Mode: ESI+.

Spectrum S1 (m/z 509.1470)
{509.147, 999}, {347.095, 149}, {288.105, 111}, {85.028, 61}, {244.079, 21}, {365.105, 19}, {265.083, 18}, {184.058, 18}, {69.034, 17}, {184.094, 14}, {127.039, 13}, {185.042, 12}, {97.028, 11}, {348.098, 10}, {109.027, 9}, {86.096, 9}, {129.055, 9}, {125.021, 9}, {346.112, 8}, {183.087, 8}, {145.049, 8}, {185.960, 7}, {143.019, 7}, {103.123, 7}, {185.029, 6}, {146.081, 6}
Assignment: Ion C18H30NaO15+, likely [M+Na]+ of C18H30O15; structure open. (p = 0.83). Eluted at 18 s.
Structure candidates for C18H30O15 [M+Na]+, most likely first: OC1C2COC3OC(COC4OC(COC(O2)C(O)C1O)C(O)C(O)C4O)C(O)C(O)C3O 0.10; OCC1OC(OC2C(CO)OC(OC3C4COC(O4)C(O)C3O)C(O)C2O)C(O)C(O)C1O 0.04; other 0.86
Peaks: 509.147 = C18H30NaO15+ precursor; 365.105 = C12H22NaO11+ (loss of C6H8O4); 347.095 = C12H20NaO10+ (loss of C6H10O5); 185.042 = C6H10NaO5+; 183.087 = C6H15O6+; 145.049 = C6H9O4+; 143.019 = C2H7O7+; 129.055 = C6H9O3+; 127.039 = C6H7O3+; 125.021 = C4H6NaO3+; 97.028 = C5H5O2+; 85.028 = C4H5O2+; 69.034 = C4H5O+

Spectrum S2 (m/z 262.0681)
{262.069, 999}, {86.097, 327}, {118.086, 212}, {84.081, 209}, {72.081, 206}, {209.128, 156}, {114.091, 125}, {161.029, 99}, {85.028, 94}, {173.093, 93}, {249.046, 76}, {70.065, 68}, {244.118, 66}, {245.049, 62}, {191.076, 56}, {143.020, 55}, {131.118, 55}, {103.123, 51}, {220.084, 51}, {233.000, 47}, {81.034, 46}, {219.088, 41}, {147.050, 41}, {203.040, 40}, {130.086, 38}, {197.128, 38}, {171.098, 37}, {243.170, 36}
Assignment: Best ion formula, uncertain: C8H17KNO6+. Another ion of the same compound would help confirm this. (p = 0.55). Eluted at 18 s.
Peaks: 262.069 = C8H17KNO6+ precursor; 130.086 = C6H12NO2+ (loss of C2H5KO4); 118.086 = C5H12NO2+ (loss of C3H5KO4); 114.091 = C6H12NO+ (loss of C2H5KO5); 86.097 = C5H12N+ (loss of C3H5KO6); 85.028 = C4H5O2+ (loss of C4H12KNO4); 84.081 = C5H10N+ (loss of C3H7KO6); 81.034 = C5H5O+ (loss of C3H12KNO5); 72.081 = C4H10N+ (loss of C4H7KO6); 70.065 = C4H8N+ (loss of C4H9KO6)

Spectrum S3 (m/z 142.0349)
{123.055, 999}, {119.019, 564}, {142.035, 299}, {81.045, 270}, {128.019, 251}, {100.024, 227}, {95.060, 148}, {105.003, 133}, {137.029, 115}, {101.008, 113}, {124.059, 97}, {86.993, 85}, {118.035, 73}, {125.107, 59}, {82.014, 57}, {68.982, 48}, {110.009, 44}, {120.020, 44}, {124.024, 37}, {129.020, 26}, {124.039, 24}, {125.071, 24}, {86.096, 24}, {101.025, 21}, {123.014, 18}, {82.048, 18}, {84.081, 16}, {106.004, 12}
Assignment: Reads as magnesium adduct ion (MgC4H8NO3+). (p = 0.57). Eluted at 18 s.

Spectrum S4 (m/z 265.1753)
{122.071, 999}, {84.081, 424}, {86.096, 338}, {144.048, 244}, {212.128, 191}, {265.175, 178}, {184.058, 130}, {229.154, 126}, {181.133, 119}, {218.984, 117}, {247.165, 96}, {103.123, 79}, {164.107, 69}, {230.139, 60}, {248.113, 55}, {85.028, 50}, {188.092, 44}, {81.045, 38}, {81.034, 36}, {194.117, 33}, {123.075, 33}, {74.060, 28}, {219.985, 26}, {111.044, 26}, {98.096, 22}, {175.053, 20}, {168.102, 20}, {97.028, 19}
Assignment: Ion C11H25N2O5+, likely [M+H]+ of C11H24N2O5; structure open. Eluted at 19 s.

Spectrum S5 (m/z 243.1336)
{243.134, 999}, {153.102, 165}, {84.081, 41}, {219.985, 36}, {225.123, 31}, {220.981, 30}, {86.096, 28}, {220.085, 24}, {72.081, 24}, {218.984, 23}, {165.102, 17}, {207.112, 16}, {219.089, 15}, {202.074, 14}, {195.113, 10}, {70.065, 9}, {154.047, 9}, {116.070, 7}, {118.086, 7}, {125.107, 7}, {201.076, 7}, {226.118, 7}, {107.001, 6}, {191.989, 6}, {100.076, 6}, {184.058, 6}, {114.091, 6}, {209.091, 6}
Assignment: Best ion formula, uncertain: C11H19N2O4+. (p = 0.82). Eluted at 19 s.
Peaks: 243.134 = C11H19N2O4+ precursor; 225.123 = C11H17N2O3+ (loss of H2O); 207.112 = C11H15N2O2+ (loss of 2 H2O); 195.113 = C10H15N2O2+ (loss of CH4O2); 165.102 = C9H13N2O+ (loss of C2H6O3); 153.102 = C8H13N2O+ (loss of C3H6O3); 125.107 = C7H13N2+ (loss of C4H6O4); 118.086 = C5H12NO2+ (loss of C6H7NO2); 116.070 = C5H10NO2+ (loss of C6H9NO2); 86.096 = C5H12N+ (loss of C6H7NO4); 84.081 = C5H10N+ (loss of C6H9NO4); 72.081 = C4H10N+ (loss of C7H9NO4); 70.065 = C4H8N+ (loss of C7H11NO4)

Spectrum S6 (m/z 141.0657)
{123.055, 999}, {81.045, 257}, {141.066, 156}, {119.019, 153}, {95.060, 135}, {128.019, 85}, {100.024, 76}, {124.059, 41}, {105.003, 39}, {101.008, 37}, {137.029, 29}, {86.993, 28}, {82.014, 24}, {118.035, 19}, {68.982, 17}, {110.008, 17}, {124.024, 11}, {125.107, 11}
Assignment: Ion C6H9N2O2+, likely [M+H]+ of C6H8N2O2; structure open. This scan alone may not settle the call. (p = 0.91). Eluted at 19 s.
Structure candidates for C6H8N2O2 [M+H]+, most likely first: imidazole propionate, O=C(O)CCc1c[nH]cn1 0.44; 2-(1,2-dihydropyrazin-2-yl)acetic acid, O=C(O)CC1C=NC=CN1 0.05; other 0.51
Peaks: 141.066 = C6H9N2O2+ precursor; 123.055 = C6H7N2O+ (loss of H2O); 95.060 = C5H7N2+ (loss of CH2O2); 81.045 = C4H5N2+ (loss of C2H4O2)

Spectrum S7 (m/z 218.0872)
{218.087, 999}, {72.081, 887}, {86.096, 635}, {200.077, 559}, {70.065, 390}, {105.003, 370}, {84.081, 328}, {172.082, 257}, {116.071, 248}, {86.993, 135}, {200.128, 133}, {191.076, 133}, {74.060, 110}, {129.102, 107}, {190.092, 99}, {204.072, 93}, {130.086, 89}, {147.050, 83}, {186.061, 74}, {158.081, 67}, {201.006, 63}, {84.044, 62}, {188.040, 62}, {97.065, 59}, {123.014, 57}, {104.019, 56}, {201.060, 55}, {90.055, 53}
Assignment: Precursor loses H2O to 200.077, HCN to 191.076, CO to 190.092, CH2O2 to 172.082. Eluted at 19 s.

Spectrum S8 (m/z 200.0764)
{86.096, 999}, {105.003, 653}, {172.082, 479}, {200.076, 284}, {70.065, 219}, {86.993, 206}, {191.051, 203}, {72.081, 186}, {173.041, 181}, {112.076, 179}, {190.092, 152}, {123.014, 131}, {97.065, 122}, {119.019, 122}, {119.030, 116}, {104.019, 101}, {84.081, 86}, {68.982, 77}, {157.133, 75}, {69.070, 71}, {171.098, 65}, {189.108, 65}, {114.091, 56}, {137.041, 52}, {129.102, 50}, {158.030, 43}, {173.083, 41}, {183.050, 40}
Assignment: Precursor loses CO to 172.082. By mass alone: 129.102 C6H13N2O+. Eluted at 20 s.

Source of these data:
Sample origin: Homo sapiens
MS platform: Q Exactive
Study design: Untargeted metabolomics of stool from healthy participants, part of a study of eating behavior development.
Clinical group: healthy
Extract: ethanol-water (9:1)
Method: C18 RP-UHPLC, Q Exactive, positive mode
Material: stool
Data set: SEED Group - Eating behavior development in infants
